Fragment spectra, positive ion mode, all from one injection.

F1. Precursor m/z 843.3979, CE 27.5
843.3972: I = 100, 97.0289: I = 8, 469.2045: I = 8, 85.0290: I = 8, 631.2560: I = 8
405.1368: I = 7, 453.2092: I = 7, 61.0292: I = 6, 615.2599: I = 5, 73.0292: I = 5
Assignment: Assigned ions: 631.2560 C27H44NaO15+, 469.2045 C21H34NaO10+, 97.0289 C5H5O2+, 85.0290 C4H5O2+. Likely formula C39H64O18 ([M+Na]+, ion C39H64NaO18+). Estimated probability 0.81.

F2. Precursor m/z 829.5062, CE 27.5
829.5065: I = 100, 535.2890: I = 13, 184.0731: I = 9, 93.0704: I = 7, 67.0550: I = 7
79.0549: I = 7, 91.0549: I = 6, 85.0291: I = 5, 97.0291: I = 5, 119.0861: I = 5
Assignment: By mass alone: 119.0861 C9H11+, 93.0704 C7H9+.

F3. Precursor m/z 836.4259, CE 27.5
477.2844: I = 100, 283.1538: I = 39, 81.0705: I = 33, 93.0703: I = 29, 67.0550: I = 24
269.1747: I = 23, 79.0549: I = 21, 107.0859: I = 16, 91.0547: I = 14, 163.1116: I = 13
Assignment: Fragment formulas: 477.2844 C27H41O7+, 283.1538 C15H23O5+, 269.1747 C15H25O4+, 93.0703 C7H9+, 81.0705 C6H9+, 67.0550 C5H7+. Likely formula C39H62O18 ([M+NH4]+, ion C39H66NO18+). Estimated probability 0.81.

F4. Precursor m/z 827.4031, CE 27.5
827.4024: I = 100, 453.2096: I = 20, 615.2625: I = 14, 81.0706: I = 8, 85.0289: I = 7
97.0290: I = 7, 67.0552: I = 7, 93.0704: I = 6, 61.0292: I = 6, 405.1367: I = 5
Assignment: Assigned ions: 615.2625 C27H44NaO14+, 453.2096 C21H34NaO9+, 81.0706 C6H9+. Ion formula probably C39H64NaO17+. Estimated probability 0.61.

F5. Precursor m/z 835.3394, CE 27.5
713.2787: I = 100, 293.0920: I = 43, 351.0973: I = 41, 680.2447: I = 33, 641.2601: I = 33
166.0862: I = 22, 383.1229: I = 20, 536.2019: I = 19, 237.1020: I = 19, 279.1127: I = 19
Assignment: Assigned ions: 680.2447 C34H38N3O12+, 351.0973 C19H15N2O5+, 293.0920 C17H13N2O3+, 166.0862 C9H12NO2+. Likely formula C42H50N4O14 ([M+H]+, ion C42H51N4O14+). Class: Tetrapyrroles and derivatives. Estimated probability 0.81.

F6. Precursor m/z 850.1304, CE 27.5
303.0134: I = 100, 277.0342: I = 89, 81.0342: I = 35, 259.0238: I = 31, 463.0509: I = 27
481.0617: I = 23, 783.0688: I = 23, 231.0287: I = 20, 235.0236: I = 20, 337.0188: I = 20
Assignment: Assigned ions: 463.0509 C20H15O13+, 277.0342 C13H9O7+, 259.0238 C13H7O6+, 81.0342 C5H5O+. Ion formula probably C35H32NO24+. Class: Tannins. Estimated probability 0.73.

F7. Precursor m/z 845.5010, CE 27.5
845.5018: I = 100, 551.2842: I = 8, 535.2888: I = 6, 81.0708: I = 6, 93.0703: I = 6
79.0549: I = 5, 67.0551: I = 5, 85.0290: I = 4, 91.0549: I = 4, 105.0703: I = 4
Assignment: By mass alone: 105.0703 C8H9+, 93.0703 C7H9+, 85.0290 C4H5O2+.

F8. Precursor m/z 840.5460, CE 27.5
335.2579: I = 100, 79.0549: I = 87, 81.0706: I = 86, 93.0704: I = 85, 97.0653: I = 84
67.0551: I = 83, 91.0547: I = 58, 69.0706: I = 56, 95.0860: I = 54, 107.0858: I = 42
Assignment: By mass alone: 107.0858 C8H11+, 97.0653 C6H9O+, 95.0860 C7H11+, 93.0704 C7H9+, 91.0547 C7H7+.

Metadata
Organism listed for the study: Triadica sebifera
Mass spectrometer: Q Exactive
Title: Reference metabolome of Triadica sebifera, several tissues, redundant spectra removed
